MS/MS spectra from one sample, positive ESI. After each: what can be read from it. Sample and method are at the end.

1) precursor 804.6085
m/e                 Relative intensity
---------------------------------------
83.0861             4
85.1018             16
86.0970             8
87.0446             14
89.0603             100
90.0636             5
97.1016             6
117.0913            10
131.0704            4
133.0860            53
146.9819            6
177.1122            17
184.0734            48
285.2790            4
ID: Low-mass fragments fit 133.0860 C6H13O3+, 89.0603 C4H9O2+, 85.1018 C6H13+. Commonly read as 133.0860 (polyethylene glycol unit), 89.0603 (polyethylene glycol unit), though other structures fit. tR 5.7 min.

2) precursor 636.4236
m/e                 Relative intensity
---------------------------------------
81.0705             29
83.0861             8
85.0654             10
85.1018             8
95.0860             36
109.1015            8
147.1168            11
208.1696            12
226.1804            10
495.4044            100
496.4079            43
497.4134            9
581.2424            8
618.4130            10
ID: Neutral losses: C2H8NO4P to 495.4044. A weak lead: PE 27:1;O, C32H62NO9P, [M+H]+. tR 5.7 min.

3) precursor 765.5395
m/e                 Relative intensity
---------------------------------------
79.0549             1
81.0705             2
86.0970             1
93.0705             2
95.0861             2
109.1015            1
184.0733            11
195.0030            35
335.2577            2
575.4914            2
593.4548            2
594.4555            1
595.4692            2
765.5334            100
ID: Low-mass fragments fit 95.0861 C7H11+, 93.0705 C7H9+, 81.0705 C6H9+. tR 5.7 min.

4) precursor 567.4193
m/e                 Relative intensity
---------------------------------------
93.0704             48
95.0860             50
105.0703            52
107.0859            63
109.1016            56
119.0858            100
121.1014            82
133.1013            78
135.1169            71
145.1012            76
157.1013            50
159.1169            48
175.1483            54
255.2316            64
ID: Likely formula C40H54O2 ([M+H]+, ion C40H55O2+). Likely class: Prenol lipids. tR 5.7 min.
Candidates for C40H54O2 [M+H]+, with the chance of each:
- Diatoxanthin, CC(C#CC1=C(C)CC(O)CC1(C)C)=CC=CC(C)=CC=CC=C(C)C=CC=C(C)C=CC1=C(C)CC(O)CC1(C)C (0.11)
- not listed (0.89)

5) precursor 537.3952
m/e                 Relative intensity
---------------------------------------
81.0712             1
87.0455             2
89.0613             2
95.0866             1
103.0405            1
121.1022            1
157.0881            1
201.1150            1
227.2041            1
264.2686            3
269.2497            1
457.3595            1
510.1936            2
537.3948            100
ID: Best ion formula, uncertain: C35H53O4+. A better scan would help confirm this. tR 5.7 min.

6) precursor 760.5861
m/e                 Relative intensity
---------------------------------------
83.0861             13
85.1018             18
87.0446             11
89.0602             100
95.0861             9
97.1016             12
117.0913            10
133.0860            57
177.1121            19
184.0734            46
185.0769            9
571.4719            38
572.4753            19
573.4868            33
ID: A weak lead: PC 34:1, C42H82NO8P, [M+H]+. A better scan would help confirm this. tR 5.7 min.

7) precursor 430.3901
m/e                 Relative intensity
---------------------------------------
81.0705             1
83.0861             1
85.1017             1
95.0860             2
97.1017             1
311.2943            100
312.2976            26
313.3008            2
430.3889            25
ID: [M]+ of C25H52NO4; a weak lead is bis(2-hydroxyethyl)-methyl-(2-octadecanoyloxyethyl)azanium, CCCCCCCCCCCCCCCCCC(=O)OCC[N+](C)(CCO)CCO or something close to it. tR 5.7 min.
Candidates, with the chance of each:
- bis(2-hydroxyethyl)-methyl-(2-octadecanoyloxyethyl)azanium, CCCCCCCCCCCCCCCCCC(=O)OCC[N+](C)(CCO)CCO as [M]+ (0.62)
- 2-(2-prop-2-enoxyethoxy)ethyl octadecanoate, C=CCOCCOCCOC(=O)CCCCCCCCCCCCCCCCC as [M+NH4]+ (0.04)
- 2-[2-[2-(methylamino)ethoxy]ethoxy]ethyl octadecanoate, CCCCCCCCCCCCCCCCCC(=O)OCCOCCOCCNC as [M+H]+ (0.03)
- not listed (0.31)

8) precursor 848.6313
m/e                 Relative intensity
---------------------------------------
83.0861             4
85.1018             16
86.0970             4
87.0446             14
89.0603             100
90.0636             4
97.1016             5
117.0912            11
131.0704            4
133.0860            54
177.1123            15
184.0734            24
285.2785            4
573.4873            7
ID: Likely formula C42H86O15 ([M+NH4]+, ion C42H90NO15+). A better scan would help confirm this. tR 5.7 min.
Candidates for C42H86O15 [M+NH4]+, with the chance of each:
- CCCCCCCCCCCCCCOCCOCCOCCOCCOCCOCCOCCOCCOCCOCCOCCOCCOCCOCCO (0.34)
- not listed (0.66)

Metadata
Organism: Zea mays
Mass spectrometer: Q-Exactive
Health: infected
Method: Q-Exactive LC-MS/MS
Title: 3D-Maize I
